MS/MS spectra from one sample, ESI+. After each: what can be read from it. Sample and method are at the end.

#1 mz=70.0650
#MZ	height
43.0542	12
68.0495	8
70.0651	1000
Composition C4H8N+; not identified further. Elutes at 12.9 min. CE 50.
Peaks: m/z 70.0651 precursor | m/z 43.0542 C3H7+

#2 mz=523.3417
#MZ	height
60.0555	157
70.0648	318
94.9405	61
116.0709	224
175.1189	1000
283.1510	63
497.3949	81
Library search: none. Formula: undetermined. Small ions: 116.0709 C5H10NO2+, 70.0648 C4H8N+. Often a marker: 70.0648 (proline immonium); isomers are possible. Elutes at 13.0 min. CE 50.

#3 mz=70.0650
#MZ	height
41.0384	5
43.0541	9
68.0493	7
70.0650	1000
Composition C4H8N+; not identified further. Elutes at 12.9 min. CE 50.
Peaks: m/z 70.0650 precursor | m/z 43.0541 C3H7+ | m/z 41.0384 C3H5+

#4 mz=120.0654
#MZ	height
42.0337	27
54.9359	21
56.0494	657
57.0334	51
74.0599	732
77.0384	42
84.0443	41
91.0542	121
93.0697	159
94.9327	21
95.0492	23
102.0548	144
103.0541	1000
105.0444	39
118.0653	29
Composition C4H10NO3+; not identified further. Class: Carboxylic acids and derivatives. Elutes at 12.9 min. CE 50.
Peaks: m/z 102.0548 C4H8NO2+ | m/z 84.0443 C4H6NO+ | m/z 74.0599 C3H8NO+ | m/z 57.0334 C3H5O+ | m/z 56.0494 C3H6N+

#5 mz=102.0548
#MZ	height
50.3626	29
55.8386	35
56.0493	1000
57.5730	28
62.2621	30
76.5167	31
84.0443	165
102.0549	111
Composition C4H8NO2+; not identified further. Possibly formed in the source. Elutes at 12.9 min. CE 50.
Peaks: m/z 102.0549 precursor | m/z 84.0443 C4H6NO+ | m/z 56.0493 C3H6N+

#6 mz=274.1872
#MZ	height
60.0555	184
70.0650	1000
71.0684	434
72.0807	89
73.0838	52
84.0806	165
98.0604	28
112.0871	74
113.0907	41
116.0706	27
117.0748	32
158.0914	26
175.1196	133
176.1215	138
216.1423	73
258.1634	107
Likely formula C11H23N5O3 ([M+H]+, ion C11H24N5O3+). Class: Carboxylic acids and derivatives. Elutes at 12.9 min. CE 50.
Peaks: m/z 175.1196 C6H15N4O2+ | m/z 112.0871 C5H10N3+ | m/z 84.0806 C5H10N+ | m/z 72.0807 C4H10N+ | m/z 70.0650 C4H8N+

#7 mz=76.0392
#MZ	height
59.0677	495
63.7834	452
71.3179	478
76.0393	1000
Ion formula probably C2H6NO2+. This scan alone may not settle the call. Elutes at 13.0 min. CE 50.

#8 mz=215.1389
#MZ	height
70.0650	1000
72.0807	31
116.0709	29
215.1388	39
Likely H-Pro-Val-OH, CC(C)C(NC(=O)C1CCCN1)C(=O)O or a close isomer (C10H18N2O3, [M+H]+). Class: Carboxylic acids and derivatives. Elutes at 12.9 min. CE 50.
Peaks: m/z 215.1388 precursor | m/z 70.0650 C4H8N+
Chance of each structure for C10H18N2O3 [M+H]+: H-Pro-Val-OH, CC(C)C(NC(=O)C1CCCN1)C(=O)O (0.78) | not listed (0.22)

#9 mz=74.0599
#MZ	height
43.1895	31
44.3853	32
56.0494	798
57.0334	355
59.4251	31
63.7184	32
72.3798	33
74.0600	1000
Likely formula C3H7NO ([M+H]+, ion C3H8NO+). Elutes at 13.0 min. CE 50.
Peaks: m/z 74.0600 precursor | m/z 57.0334 C3H5O+ | m/z 56.0494 C3H6N+
Chance of each structure for C3H7NO [M+H]+: Aminoacetone, CC(=O)CN (0.39) | Propanamide, CCC(N)=O (0.09) | 2-aminoprop-2-en-1-ol, C=C(N)CO (0.03) | not listed (0.49)

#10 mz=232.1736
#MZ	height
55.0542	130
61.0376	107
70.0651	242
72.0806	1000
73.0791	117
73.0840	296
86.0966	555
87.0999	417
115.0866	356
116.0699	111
Tentatively ValylIsoleucine, CCC(C)C(NC(=O)C(N)C(C)C)C(=O)O or a related isomer (C11H22N2O3, [M+H]+). Class: Carboxylic acids and derivatives. The selected precursor is its M+1 isotope peak. Elutes at 12.9 min. CE 50.

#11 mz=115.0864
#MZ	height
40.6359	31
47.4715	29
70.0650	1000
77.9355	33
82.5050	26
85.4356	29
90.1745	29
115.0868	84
Composition C5H11N2O+; not identified further. Class: Carboxylic acids and derivatives. This scan alone may not settle the call. Elutes at 13.0 min. CE 50.
Peaks: m/z 115.0868 precursor | m/z 70.0650 C4H8N+
Chance of each structure: Ornithine, NCCCC(N)C(=O)O as [M+H-H2O]+ (0.30) | prolinamide, NC(=O)C1CCCN1 as [M+H]+ (0.08) | 3-methylazetidine-2-carboxamide, CC1CNC1C(N)=O as [M+H]+ (0.04) | not listed (0.58)

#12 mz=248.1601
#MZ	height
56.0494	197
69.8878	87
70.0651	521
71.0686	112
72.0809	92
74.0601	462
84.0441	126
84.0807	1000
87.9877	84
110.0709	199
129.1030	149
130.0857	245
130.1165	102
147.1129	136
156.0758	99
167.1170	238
Likely Thr-Lys, CC(O)C(N)C(=O)NC(CCCCN)C(=O)O or a close isomer (C10H21N3O4, [M+H]+). Class: Carboxylic acids and derivatives. Elutes at 12.9 min. CE 50.
Peaks: m/z 167.1170 C9H15N2O+ | m/z 147.1129 C6H15N2O2+ | m/z 130.0857 C6H12NO2+ | m/z 129.1030 C6H13N2O+ | m/z 110.0709 C5H8N3+ | m/z 84.0807 C5H10N+ | m/z 84.0441 C4H6NO+ | m/z 74.0601 C3H8NO+ | m/z 72.0809 C4H10N+ | m/z 70.0651 C4H8N+ | m/z 56.0494 C3H6N+
Chance of each structure for C10H21N3O4 [M+H]+: Thr-Lys, CC(O)C(N)C(=O)NC(CCCCN)C(=O)O (0.70) | not listed (0.30)

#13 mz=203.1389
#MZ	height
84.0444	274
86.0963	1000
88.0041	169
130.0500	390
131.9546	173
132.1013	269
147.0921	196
Likely formula C9H18N2O3 ([M+H]+, ion C9H19N2O3+). Class: Carboxylic acids and derivatives. Elutes at 12.9 min. CE 50.
Peaks: m/z 132.1013 C6H14NO2+ | m/z 130.0500 C5H8NO3+ | m/z 86.0963 C5H12N+ | m/z 84.0444 C4H6NO+

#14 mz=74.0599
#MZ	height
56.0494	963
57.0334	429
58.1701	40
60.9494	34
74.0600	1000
Composition C3H8NO+; not identified further. Possibly formed in the source. Elutes at 12.9 min. CE 50.
Peaks: m/z 74.0600 precursor | m/z 57.0334 C3H5O+ | m/z 56.0494 C3H6N+

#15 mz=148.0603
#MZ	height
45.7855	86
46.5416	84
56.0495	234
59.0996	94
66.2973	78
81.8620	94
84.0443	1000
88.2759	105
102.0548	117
Likely glutamic acid, NC(CCC(=O)O)C(=O)O or a close isomer (C5H9NO4, [M+H]+). Class: Carboxylic acids and derivatives. Elutes at 13.0 min. CE 50.
Peaks: m/z 102.0548 C4H8NO2+ | m/z 84.0443 C4H6NO+ | m/z 56.0495 C3H6N+
Chance of each structure for C5H9NO4 [M+H]+: glutamic acid, NC(CCC(=O)O)C(=O)O (0.47) | not listed (0.53)

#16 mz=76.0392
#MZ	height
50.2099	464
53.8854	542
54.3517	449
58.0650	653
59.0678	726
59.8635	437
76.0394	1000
Ion formula probably C2H6NO2+. Some main peaks are unassigned, so the spectrum may be mixed. Elutes at 12.9 min. CE 50.

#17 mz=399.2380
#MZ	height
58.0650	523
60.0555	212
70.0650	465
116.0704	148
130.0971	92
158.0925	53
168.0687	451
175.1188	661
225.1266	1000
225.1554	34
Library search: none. Formula: undetermined. Small ions: 158.0925 C6H12N3O2+, 130.0971 C5H12N3O+, 116.0704 C5H10NO2+, 70.0650 C4H8N+, 58.0650 C3H8N+. Often a marker: 70.0650 (proline immonium); isomers are possible. Elutes at 13.0 min. CE 50.

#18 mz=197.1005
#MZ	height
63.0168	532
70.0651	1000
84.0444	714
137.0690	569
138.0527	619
[M+Na]+ of C6H14N4O2; best candidate, uncertain: Arginine, NC(N)=NCCCC(N)C(=O)O. Class: Carboxylic acids and derivatives. This scan alone may not settle the call. Elutes at 13.0 min. CE 50.
Peaks: m/z 138.0527 C5H9NNaO2+ | m/z 137.0690 C5H10N2NaO+ | m/z 84.0444 C4H6NO+ | m/z 70.0651 C4H8N+
Chance of each structure for C6H14N4O2 [M+Na]+: Arginine, NC(N)=NCCCC(N)C(=O)O (0.52) | not listed (0.48)

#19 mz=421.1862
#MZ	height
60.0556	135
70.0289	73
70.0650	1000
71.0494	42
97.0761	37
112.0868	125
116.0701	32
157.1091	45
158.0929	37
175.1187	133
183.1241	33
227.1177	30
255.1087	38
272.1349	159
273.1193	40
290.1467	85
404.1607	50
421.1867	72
Tentatively Arg-Asp-Met, CSCCC(NC(=O)C(CC(=O)O)NC(=O)C(N)CCCN=C(N)N)C(=O)O or a related isomer (C15H28N6O6S, [M+H]+). Class: Polypeptides. Elutes at 12.9 min. CE 50.
Peaks: m/z 421.1867 precursor | m/z 404.1607 C15H26N5O6S+ | m/z 272.1349 C10H18N5O4+ | m/z 175.1187 C6H15N4O2+ | m/z 157.1091 C6H13N4O+ | m/z 112.0868 C5H10N3+ | m/z 71.0494 C4H7O+ | m/z 70.0650 C4H8N+ | m/z 70.0289 C3H4NO+
Chance of each structure for C15H28N6O6S [M+H]+: Arg-Asp-Met, CSCCC(NC(=O)C(CC(=O)O)NC(=O)C(N)CCCN=C(N)N)C(=O)O (0.58) | not listed (0.42)

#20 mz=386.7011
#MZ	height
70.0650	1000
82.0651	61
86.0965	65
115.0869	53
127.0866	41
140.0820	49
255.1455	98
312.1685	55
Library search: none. Formula: undetermined. Small ions: 115.0869 C5H11N2O+, 86.0965 C5H12N+, 82.0651 C5H8N+, 70.0650 C4H8N+. Often a marker: 70.0650 (proline immonium); isomers are possible. The spectrum may be mixed. Elutes at 13.0 min. CE 50.

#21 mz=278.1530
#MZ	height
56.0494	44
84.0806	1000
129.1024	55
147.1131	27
Tentatively Lys-Met, CSCCC(NC(=O)C(N)CCCCN)C(=O)O or a related isomer (C11H23N3O3S, [M+H]+). Class: Carboxylic acids and derivatives. Elutes at 13.0 min. CE 50.
Peaks: m/z 129.1024 C6H13N2O+ | m/z 84.0806 C5H10N+ | m/z 56.0494 C3H6N+
Chance of each structure for C11H23N3O3S [M+H]+: Lys-Met, CSCCC(NC(=O)C(N)CCCCN)C(=O)O (0.34) | methionyllysine, CSCCC(N)C(=O)NC(CCCCN)C(=O)O (0.05) | not listed (0.61)

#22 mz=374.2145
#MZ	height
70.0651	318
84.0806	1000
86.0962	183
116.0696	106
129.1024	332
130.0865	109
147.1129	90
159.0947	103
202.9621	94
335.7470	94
Likely formula C14H27N7O5 ([M+H]+, ion C14H28N7O5+). Class: Polypeptides. This scan alone may not settle the call. Elutes at 12.9 min. CE 50.
Peaks: m/z 147.1129 C6H15N2O2+ | m/z 130.0865 C6H12NO2+ | m/z 129.1024 C6H13N2O+ | m/z 86.0962 C5H12N+ | m/z 84.0806 C5H10N+ | m/z 70.0651 C4H8N+

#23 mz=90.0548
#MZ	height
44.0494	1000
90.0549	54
[M+H]+ of C3H7NO2; best candidate, uncertain: Alanine, CC(N)C(=O)O. Class: Carboxylic acids and derivatives. Elutes at 12.9 min. CE 50.
Peaks: m/z 90.0549 precursor | m/z 44.0494 C2H6N+
Chance of each structure for C3H7NO2 [M+H]+: Alanine, CC(N)C(=O)O (0.51) | Sarcosine, CNCC(=O)O (0.13) | not listed (0.36)

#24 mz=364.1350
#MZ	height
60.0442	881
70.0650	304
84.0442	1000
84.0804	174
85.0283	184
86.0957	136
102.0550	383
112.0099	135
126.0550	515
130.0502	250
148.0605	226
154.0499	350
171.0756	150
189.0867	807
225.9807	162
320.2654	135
Tentatively Ser-Glu-Glu, NC(CO)C(=O)NC(CCC(=O)O)C(=O)NC(CCC(=O)O)C(=O)O or a related isomer (C13H21N3O9, [M+H]+). Elutes at 13.0 min. CE 50.
Peaks: m/z 189.0867 C7H13N2O4+ | m/z 171.0756 C7H11N2O3+ | m/z 154.0499 C7H8NO3+ | m/z 148.0605 C5H10NO4+ | m/z 130.0502 C5H8NO3+ | m/z 126.0550 C6H8NO2+ | m/z 102.0550 C4H8NO2+ | m/z 86.0957 C5H12N+ | m/z 85.0283 C4H5O2+ | m/z 84.0804 C5H10N+ | m/z 84.0442 C4H6NO+ | m/z 70.0650 C4H8N+ | m/z 60.0442 C2H6NO+
Chance of each structure for C13H21N3O9 [M+H]+: Ser-Glu-Glu, NC(CO)C(=O)NC(CCC(=O)O)C(=O)NC(CCC(=O)O)C(=O)O (0.62) | not listed (0.38)

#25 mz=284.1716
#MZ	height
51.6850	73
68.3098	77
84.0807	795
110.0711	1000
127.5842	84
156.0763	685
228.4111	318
Likely lysylhistidine, NCCCCC(N)C(=O)NC(Cc1cnc[nH]1)C(=O)O or a close isomer (C12H21N5O3, [M+H]+). Class: Carboxylic acids and derivatives. Elutes at 12.9 min. CE 50.
Peaks: m/z 156.0763 C6H10N3O2+ | m/z 110.0711 C5H8N3+ | m/z 84.0807 C5H10N+
Chance of each structure for C12H21N5O3 [M+H]+: lysylhistidine, NCCCCC(N)C(=O)NC(Cc1cnc[nH]1)C(=O)O (0.72) | not listed (0.28)

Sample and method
Mass spectrometer: Thermo Orbitrap Exploris 240
Run type: pooled QC
This injection: material: Bacterial cells
Dataset: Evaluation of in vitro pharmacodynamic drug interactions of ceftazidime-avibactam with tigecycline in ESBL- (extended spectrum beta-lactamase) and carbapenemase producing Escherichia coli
